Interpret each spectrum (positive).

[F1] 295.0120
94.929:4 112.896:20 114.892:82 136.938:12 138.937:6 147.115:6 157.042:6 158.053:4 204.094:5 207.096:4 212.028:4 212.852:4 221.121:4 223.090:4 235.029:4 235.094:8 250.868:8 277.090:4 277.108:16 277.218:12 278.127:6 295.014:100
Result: Likely inorganic or metal-containing ion. tR 0.5 min.

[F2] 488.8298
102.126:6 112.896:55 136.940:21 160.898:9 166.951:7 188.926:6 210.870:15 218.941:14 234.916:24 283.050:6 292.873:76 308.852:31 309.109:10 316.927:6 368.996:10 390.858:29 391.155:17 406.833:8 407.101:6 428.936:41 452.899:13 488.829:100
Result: Likely inorganic or metal-containing ion. tR 0.5 min.

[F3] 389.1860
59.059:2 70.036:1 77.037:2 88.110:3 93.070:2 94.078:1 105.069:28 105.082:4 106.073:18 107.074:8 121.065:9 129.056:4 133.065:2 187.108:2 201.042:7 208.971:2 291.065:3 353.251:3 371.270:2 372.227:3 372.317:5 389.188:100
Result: Fragments with one fitting formula: 121.065 C8H9O+, 105.069 C8H9+, 93.070 C7H9+. tR 0.5 min.

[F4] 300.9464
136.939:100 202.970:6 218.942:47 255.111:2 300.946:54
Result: Likely inorganic or metal-containing ion. tR 0.5 min.

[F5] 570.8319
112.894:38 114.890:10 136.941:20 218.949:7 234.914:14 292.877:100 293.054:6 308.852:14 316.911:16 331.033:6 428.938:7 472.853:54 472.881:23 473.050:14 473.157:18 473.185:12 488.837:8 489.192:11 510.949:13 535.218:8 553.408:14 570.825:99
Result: Likely inorganic or metal-containing ion. tR 0.5 min.

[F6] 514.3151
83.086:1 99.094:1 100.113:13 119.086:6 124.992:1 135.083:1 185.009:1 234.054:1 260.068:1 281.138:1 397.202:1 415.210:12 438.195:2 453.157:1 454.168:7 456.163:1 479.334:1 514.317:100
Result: Fragments with one fitting formula: 119.086 C9H11+, 100.113 C6H14N+, 83.086 C6H11+. tR 0.6 min.

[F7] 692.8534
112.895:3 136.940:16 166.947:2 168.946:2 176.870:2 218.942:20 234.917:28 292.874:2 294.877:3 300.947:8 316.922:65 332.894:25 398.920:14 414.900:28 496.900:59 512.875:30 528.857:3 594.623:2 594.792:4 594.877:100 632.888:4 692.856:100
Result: Likely inorganic or metal-containing ion. tR 0.4 min.

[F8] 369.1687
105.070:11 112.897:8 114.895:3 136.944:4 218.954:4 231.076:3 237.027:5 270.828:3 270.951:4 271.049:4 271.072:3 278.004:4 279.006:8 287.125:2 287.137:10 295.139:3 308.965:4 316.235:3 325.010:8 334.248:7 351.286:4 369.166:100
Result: Fragments with one fitting formula: 105.070 C8H9+. tR 0.5 min.

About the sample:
Method: reversed-phase LC-MS QTOF positive mode
Run type: pooled QC
Dataset: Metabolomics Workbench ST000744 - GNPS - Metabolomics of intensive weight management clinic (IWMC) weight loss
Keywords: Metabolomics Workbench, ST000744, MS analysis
